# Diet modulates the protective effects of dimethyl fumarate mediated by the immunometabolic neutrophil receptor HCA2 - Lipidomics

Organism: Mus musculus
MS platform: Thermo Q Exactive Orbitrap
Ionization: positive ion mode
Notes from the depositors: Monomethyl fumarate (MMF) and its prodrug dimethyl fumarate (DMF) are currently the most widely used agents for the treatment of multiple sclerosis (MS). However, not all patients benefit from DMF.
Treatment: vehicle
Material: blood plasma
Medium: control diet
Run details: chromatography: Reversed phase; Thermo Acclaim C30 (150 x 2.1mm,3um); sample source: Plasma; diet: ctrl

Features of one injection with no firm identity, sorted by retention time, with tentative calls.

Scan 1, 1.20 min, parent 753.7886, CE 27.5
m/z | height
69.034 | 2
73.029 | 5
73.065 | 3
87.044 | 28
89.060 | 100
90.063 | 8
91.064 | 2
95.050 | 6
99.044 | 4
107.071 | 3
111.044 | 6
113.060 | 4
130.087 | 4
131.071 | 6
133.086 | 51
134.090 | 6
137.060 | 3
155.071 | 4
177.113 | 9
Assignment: By mass alone: 89.060 C4H9O2+, 87.044 C4H7O2+, 73.029 C3H5O2+. Often a marker: 89.060 (polyethylene glycol unit); isomers are possible.

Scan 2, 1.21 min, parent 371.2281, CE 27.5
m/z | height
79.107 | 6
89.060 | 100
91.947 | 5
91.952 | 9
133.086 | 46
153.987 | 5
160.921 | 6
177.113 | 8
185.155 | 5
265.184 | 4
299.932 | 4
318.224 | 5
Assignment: Likely Octaethylene glycol, OCCOCCOCCOCCOCCOCCOCCOCCO (C16H34O9, [M+H]+). Likely class: Organooxygen compounds. Estimated probability 0.89.
Assigned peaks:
89.060: C4H9O2+ from *CCOCCO
133.086: C6H13O3+ from *CCOCCOCCO
177.113: C8H17O4+ from *CCOCCOCCOCCO
185.155: C11H21O2+
Chance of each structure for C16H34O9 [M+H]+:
Octaethylene glycol, OCCOCCOCCOCCOCCOCCOCCOCCO: 89%
not listed: 11%

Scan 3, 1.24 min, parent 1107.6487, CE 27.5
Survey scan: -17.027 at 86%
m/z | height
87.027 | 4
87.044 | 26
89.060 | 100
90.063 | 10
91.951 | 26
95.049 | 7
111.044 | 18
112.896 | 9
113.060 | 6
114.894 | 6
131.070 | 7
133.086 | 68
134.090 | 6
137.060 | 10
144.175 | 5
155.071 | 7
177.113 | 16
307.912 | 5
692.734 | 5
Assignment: By mass alone: 89.060 C4H9O2+, 87.044 C4H7O2+. Often a marker: 89.060 (polyethylene glycol unit); isomers are possible.

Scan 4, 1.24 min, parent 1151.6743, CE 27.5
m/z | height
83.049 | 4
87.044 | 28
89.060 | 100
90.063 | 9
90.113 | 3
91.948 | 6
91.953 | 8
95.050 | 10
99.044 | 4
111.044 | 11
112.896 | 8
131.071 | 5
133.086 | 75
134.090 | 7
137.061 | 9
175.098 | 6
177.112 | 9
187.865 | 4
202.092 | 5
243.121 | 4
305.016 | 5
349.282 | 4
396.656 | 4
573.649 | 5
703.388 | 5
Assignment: By mass alone: 89.060 C4H9O2+, 87.044 C4H7O2+. Often a marker: 89.060 (polyethylene glycol unit); isomers are possible.

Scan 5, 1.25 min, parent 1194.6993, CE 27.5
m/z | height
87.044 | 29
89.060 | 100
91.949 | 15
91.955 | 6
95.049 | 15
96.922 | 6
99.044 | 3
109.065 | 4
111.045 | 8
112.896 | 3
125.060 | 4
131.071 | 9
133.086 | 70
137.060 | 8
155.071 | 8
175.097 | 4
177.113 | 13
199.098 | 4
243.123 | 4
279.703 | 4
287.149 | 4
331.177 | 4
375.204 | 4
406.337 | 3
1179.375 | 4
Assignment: By mass alone: 89.060 C4H9O2+, 87.044 C4H7O2+. Often a marker: 89.060 (polyethylene glycol unit); isomers are possible.

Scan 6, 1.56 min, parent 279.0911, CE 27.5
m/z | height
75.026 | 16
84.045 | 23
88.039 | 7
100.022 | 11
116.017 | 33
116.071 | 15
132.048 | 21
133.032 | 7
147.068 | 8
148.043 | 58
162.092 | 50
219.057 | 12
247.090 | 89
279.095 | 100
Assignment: By mass alone: 88.039 C3H6NO2+, 84.045 C4H6NO+. Often a marker: 84.045 (glutamate or glutamine fragment); isomers are possible. The spectrum may be mixed.

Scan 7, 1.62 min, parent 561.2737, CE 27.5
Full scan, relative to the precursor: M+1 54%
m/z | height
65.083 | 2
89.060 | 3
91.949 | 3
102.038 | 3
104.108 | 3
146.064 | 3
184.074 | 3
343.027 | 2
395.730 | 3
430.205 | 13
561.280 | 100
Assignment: By mass alone: 104.108 C5H14NO+, 89.060 C4H9O2+. Often a marker: 104.108 (choline), 89.060 (polyethylene glycol unit); isomers are possible.

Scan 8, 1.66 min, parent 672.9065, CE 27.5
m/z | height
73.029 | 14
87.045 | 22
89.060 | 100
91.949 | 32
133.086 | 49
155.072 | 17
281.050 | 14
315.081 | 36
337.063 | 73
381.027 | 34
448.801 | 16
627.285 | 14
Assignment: By mass alone: 89.060 C4H9O2+, 87.045 C4H7O2+, 73.029 C3H5O2+. Often a marker: 89.060 (polyethylene glycol unit); isomers are possible.

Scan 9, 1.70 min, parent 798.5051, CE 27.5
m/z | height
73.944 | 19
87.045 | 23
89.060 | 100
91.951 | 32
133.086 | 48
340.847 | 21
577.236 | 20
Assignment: By mass alone: 89.060 C4H9O2+, 87.045 C4H7O2+. Often a marker: 89.060 (polyethylene glycol unit); isomers are possible.

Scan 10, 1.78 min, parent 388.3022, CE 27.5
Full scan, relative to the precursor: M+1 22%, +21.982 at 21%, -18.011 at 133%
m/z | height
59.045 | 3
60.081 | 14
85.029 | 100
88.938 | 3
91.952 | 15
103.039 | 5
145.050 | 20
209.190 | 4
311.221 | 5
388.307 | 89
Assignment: Probably CAR 14:0;O, C21H41NO5, as [M+H]+. Estimated probability 0.72.
Assigned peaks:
60.081: C3H10N+
85.029: C4H5O2+
103.039: C4H7O3+
145.050: C6H9O4+
311.221: C18H31O4+
388.307: C21H42NO5+ (precursor)

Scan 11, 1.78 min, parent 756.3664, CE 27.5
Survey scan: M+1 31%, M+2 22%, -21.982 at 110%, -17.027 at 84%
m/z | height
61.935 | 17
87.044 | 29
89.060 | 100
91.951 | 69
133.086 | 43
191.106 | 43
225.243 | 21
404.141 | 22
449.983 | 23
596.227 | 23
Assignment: By mass alone: 89.060 C4H9O2+, 87.044 C4H7O2+. Often a marker: 89.060 (polyethylene glycol unit); isomers are possible.

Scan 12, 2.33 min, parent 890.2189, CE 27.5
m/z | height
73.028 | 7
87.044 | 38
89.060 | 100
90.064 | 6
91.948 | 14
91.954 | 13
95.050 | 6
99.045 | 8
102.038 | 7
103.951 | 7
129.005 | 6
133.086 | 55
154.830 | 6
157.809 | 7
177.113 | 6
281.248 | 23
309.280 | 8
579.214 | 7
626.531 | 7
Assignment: By mass alone: 89.060 C4H9O2+, 87.044 C4H7O2+, 73.028 C3H5O2+. Often a marker: 89.060 (polyethylene glycol unit); isomers are possible. The spectrum may be mixed.

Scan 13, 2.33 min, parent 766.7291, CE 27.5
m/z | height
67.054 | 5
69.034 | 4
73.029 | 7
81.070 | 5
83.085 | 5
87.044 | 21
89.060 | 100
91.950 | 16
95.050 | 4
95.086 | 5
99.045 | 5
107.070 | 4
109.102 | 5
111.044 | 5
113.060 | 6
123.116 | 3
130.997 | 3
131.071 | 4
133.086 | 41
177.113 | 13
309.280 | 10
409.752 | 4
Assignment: By mass alone: 89.060 C4H9O2+, 87.044 C4H7O2+, 83.085 C6H11+, 73.029 C3H5O2+. Often a marker: 89.060 (polyethylene glycol unit); isomers are possible. The spectrum may be mixed.

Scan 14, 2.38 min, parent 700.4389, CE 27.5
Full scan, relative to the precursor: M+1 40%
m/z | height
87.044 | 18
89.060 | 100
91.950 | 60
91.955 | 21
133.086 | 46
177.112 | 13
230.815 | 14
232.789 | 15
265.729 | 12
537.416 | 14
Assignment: By mass alone: 89.060 C4H9O2+, 87.044 C4H7O2+. Often a marker: 89.060 (polyethylene glycol unit); isomers are possible.

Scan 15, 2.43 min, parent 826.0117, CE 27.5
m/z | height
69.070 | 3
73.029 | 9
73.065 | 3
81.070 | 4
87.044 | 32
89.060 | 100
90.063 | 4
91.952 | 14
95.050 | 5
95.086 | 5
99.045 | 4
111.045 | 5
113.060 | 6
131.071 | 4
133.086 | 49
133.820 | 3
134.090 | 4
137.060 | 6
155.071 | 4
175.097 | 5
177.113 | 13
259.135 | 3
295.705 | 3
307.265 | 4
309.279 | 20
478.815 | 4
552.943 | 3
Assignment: By mass alone: 89.060 C4H9O2+, 87.044 C4H7O2+, 73.029 C3H5O2+. Often a marker: 89.060 (polyethylene glycol unit); isomers are possible. The spectrum may be mixed.

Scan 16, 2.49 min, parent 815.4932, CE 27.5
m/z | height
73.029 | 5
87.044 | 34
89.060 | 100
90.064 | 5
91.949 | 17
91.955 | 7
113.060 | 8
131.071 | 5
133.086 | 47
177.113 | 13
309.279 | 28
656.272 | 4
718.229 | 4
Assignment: By mass alone: 89.060 C4H9O2+, 87.044 C4H7O2+, 73.029 C3H5O2+. Often a marker: 89.060 (polyethylene glycol unit); isomers are possible.

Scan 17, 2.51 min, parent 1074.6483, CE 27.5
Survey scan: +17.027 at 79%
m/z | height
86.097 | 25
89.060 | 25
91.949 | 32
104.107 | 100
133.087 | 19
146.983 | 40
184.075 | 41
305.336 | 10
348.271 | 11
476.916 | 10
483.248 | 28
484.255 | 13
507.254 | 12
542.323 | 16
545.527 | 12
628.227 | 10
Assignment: By mass alone: 104.107 C5H14NO+, 89.060 C4H9O2+, 86.097 C5H12N+. Often a marker: 104.107 (choline), 89.060 (polyethylene glycol unit); isomers are possible.

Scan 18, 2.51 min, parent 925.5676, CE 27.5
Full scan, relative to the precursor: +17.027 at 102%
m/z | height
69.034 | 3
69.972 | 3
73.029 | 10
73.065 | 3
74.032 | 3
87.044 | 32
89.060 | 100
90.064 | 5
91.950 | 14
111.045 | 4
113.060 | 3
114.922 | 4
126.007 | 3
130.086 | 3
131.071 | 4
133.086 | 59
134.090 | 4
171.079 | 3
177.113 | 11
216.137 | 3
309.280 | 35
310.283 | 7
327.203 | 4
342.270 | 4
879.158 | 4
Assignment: By mass alone: 89.060 C4H9O2+, 87.044 C4H7O2+, 73.029 C3H5O2+. Often a marker: 89.060 (polyethylene glycol unit); isomers are possible.

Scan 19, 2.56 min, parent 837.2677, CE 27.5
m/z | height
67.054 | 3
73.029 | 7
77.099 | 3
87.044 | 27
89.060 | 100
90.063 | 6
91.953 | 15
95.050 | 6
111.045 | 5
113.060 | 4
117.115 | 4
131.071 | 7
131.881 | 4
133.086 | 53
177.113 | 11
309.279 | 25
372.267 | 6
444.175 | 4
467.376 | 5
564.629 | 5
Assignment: By mass alone: 89.060 C4H9O2+, 87.044 C4H7O2+, 73.029 C3H5O2+. Often a marker: 89.060 (polyethylene glycol unit); isomers are possible.
